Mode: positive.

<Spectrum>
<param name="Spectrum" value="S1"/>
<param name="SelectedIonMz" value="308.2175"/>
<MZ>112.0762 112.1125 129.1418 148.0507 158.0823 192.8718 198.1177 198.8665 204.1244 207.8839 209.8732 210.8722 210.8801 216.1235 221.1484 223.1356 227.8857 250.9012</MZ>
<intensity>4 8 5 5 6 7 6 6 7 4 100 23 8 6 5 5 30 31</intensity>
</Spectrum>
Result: By mass alone: 112.1125 C7H14N+. The spectrum may be mixed. It comes off at 0.5 min. Energy setting: 15.

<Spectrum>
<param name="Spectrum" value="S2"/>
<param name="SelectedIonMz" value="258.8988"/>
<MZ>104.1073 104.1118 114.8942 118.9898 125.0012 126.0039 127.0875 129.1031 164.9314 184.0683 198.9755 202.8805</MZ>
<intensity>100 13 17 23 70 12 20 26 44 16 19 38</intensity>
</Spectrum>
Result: No annotation. It comes off at 0.7 min. Energy setting: 15.

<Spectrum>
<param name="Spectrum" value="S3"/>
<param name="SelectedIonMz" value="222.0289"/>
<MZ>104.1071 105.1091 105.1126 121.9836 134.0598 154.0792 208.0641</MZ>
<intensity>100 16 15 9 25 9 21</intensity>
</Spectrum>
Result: Ion formula probably C5H14KNO4P+. Another ion of the same compound would help confirm this. Estimated probability 0.51. It comes off at 0.8 min. Energy setting: 15.
Peaks:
104.1071: C5H14NO+

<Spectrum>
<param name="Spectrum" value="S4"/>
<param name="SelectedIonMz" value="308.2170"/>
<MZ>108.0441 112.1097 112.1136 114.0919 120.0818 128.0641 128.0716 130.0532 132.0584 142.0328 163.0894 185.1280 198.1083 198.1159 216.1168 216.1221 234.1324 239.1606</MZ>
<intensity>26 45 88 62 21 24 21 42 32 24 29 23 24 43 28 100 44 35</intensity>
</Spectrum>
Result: By mass alone: 120.0818 C8H10N+, 114.0919 C6H12NO+. It comes off at 1.0 min. Energy setting: 15.

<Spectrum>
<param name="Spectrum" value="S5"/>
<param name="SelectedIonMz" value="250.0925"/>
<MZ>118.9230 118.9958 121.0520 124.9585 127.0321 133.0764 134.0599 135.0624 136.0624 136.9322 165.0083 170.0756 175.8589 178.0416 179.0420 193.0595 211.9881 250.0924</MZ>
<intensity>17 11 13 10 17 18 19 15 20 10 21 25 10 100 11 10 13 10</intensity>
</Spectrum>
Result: The ion is C10H12N5O3+. Another ion of the same compound would help confirm this. Much of the strong signal is not assigned to this ion. It comes off at 1.0 min. Energy setting: 15.

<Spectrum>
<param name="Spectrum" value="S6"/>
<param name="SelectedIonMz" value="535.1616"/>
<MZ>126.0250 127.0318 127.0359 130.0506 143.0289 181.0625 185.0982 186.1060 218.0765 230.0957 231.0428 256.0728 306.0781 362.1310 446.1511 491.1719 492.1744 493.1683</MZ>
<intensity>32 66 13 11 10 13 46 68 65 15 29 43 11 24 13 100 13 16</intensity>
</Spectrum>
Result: By mass alone: 130.0506 C5H8NO3+. It comes off at 1.2 min. Energy setting: 15.

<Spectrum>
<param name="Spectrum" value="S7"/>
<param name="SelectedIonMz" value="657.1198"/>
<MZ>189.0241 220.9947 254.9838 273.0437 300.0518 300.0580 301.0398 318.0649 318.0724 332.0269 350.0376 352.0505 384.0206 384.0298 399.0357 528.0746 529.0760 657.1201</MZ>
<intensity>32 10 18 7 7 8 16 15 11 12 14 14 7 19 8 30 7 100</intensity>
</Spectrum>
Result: Unknown. It comes off at 2.2 min. Energy setting: 15.

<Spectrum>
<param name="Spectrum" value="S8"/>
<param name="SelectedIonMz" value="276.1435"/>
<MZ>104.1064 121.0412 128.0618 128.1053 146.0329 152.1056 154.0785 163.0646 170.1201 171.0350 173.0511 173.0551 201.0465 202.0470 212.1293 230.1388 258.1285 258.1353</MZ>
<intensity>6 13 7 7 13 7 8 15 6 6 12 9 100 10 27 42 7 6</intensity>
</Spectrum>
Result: Ion formula probably C12H22NO6+. The call may need more than this one scan. Much of the strong signal is not assigned to this ion. It comes off at 2.3 min. Energy setting: 15.

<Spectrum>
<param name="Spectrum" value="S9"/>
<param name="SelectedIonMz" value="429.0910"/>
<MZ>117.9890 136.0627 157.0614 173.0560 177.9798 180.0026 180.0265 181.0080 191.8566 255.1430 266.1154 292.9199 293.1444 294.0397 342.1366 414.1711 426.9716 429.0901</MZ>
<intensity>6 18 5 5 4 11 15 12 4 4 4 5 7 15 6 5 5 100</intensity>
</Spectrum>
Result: By mass alone: 173.0560 C6H9N2O4+. It comes off at 2.6 min. Energy setting: 15.

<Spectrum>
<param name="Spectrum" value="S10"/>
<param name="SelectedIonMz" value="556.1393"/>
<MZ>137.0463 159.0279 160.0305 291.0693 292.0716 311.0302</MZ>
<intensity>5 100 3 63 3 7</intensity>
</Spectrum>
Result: Not annotated. It comes off at 2.8 min. Energy setting: 15.

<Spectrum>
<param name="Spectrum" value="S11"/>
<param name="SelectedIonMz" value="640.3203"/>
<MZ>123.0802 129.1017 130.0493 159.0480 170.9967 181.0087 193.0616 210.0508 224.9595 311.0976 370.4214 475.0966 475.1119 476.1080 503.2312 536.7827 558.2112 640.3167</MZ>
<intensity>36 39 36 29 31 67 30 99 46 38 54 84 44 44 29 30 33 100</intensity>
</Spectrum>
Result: By mass alone: 130.0493 C5H8NO3+. The spectrum may be mixed. It comes off at 3.1 min. Energy setting: 15.

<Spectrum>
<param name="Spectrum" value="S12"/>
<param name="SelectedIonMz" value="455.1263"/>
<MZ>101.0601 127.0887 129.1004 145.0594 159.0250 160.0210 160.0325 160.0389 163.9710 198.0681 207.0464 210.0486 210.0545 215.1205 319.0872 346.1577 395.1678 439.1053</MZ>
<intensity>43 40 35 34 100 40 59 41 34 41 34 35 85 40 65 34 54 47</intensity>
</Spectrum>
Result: By mass alone: 101.0601 C5H9O2+. It comes off at 3.3 min. Energy setting: 15.

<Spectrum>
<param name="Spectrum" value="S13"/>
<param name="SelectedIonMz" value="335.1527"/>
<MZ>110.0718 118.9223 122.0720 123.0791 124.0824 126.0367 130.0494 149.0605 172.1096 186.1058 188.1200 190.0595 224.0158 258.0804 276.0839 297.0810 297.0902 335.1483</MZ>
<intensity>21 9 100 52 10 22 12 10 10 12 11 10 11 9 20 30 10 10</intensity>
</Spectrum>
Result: By mass alone: 130.0494 C5H8NO3+. The spectrum may be mixed. It comes off at 3.5 min. Energy setting: 15.

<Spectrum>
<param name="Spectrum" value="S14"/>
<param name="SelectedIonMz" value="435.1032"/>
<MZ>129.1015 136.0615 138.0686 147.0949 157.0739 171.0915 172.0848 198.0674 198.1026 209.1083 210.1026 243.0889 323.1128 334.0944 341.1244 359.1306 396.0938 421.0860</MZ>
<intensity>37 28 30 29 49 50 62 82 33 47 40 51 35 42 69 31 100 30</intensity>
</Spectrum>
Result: Ion C15H20N6NaO6S+, likely [M+Na]+ of C15H20N6O6S; structure open. Likely class: 5'-deoxyribonucleosides. Another ion of the same compound would help confirm this. Estimated probability 0.83. The spectrum may be mixed. It comes off at 4.0 min. Energy setting: 15.
Peaks:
147.0949: C6H15N2S+
157.0739: C8H10N2Na+
171.0915: C11H11N2+
172.0848: C8H11N3Na+
334.0944: C12H17N5NaO3S+
341.1244: C15H18N4NaO4+ loss of H2N2O2S
396.0938: C13H19N5NaO6S+ loss of C2HN

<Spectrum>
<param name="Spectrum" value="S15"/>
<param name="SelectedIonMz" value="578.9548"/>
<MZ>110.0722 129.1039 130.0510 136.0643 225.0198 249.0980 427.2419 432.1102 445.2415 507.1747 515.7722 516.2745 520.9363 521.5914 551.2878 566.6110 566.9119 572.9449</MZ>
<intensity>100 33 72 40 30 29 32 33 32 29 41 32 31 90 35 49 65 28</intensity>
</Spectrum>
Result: By mass alone: 130.0510 C5H8NO3+. The spectrum may be mixed. It comes off at 4.1 min. Energy setting: 15.

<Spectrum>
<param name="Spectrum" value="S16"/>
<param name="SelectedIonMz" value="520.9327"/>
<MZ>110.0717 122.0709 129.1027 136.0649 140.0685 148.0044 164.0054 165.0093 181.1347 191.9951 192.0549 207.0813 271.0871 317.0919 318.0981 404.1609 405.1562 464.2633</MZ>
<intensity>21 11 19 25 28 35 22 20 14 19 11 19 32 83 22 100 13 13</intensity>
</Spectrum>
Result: By mass alone: 129.1027 C6H13N2O+, 122.0709 C6H8N3+. The spectrum may be mixed. It comes off at 4.2 min. Energy setting: 15.

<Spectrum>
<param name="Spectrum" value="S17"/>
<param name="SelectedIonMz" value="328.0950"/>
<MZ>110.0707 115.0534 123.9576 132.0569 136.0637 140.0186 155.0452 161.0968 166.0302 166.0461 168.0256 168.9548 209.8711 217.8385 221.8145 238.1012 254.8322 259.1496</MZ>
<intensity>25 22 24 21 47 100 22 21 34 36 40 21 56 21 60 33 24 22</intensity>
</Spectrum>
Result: By mass alone: 155.0452 C6H7N2O3+, 110.0707 C5H8N3+. It comes off at 4.6 min. Energy setting: 15.

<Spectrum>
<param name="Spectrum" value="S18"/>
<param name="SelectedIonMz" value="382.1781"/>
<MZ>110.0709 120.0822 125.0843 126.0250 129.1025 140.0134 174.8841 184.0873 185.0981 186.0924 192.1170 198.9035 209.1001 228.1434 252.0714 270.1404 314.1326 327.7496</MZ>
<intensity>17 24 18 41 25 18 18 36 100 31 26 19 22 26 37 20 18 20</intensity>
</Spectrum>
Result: By mass alone: 129.1025 C6H13N2O+, 110.0709 C5H8N3+. Candidate ion formulas, none certain: C18H28N3O4S+, score 0.26. It comes off at 4.7 min. Energy setting: 15.

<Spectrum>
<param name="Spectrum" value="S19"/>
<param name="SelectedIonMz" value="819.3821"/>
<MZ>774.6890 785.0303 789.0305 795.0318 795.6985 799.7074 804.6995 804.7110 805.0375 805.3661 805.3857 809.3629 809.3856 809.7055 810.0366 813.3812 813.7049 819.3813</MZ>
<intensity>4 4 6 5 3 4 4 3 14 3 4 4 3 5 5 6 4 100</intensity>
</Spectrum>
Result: No confident match or formula. The spectrum may be mixed. It comes off at 4.7 min. Energy setting: 15.

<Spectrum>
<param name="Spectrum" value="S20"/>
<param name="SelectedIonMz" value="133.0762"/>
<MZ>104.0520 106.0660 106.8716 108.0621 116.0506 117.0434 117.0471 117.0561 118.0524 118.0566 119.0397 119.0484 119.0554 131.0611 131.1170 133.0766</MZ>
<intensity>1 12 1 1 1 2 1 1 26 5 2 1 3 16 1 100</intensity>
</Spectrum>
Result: Ion C8H9N2+, likely [M+H]+ of C8H8N2; structure open. A better scan would help confirm this. Estimated probability 0.83. It comes off at 4.8 min. Energy setting: 15.
Peaks:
106.0660: C7H8N+ loss of HCN
118.0524: C7H6N2+•
133.0766: C8H9N2+ (precursor)
Structure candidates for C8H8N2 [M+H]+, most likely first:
5-Methylbenzimidazole, Cc1ccc2nc[nH]c2c1, p=19%
something else, p=81%

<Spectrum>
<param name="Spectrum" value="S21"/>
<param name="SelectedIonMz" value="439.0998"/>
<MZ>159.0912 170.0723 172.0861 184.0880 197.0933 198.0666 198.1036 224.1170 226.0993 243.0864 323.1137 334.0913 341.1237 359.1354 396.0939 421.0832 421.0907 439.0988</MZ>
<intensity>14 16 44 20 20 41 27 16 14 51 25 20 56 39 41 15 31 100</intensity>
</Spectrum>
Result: Neutral losses: H2O to 421.0907, HPO3 to 359.1354. By mass alone: 159.0912 C10H11N2+. It comes off at 4.8 min. Energy setting: 15.

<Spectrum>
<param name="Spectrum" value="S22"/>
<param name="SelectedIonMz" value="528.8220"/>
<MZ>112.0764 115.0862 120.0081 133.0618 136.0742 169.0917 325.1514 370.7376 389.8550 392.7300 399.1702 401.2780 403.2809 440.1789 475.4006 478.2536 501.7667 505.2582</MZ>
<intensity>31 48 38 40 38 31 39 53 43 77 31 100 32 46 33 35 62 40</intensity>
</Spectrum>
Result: By mass alone: 115.0862 C5H11N2O+, 112.0764 C6H10NO+. It comes off at 5.1 min. Energy setting: 15.

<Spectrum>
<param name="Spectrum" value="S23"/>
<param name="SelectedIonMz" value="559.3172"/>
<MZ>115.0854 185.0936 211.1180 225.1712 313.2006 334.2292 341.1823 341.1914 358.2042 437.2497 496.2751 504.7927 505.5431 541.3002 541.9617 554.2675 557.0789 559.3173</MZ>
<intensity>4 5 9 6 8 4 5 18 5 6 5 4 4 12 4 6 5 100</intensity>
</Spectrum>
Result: Unassigned. The spectrum may be mixed. It comes off at 5.1 min. Energy setting: 15.

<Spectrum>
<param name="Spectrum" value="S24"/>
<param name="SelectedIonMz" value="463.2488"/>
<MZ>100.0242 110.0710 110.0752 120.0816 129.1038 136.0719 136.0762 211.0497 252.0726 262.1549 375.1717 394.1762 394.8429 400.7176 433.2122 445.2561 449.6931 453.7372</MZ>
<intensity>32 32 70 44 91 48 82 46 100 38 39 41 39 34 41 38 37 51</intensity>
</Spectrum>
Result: By mass alone: 136.0762 C8H10NO+, 120.0816 C8H10N+, 110.0710 C5H8N3+. The spectrum may be mixed. It comes off at 5.2 min. Energy setting: 15.

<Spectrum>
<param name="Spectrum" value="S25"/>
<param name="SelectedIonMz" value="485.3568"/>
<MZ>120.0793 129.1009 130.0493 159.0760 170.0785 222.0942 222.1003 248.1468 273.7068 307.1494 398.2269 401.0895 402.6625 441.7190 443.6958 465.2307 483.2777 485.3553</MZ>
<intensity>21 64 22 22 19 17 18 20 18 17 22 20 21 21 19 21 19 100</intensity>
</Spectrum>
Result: By mass alone: 159.0760 C6H11N2O3+, 130.0493 C5H8NO3+. The spectrum may be mixed. It comes off at 5.3 min. Energy setting: 15.

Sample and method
Instrument: Waters SYNAPT G2-S
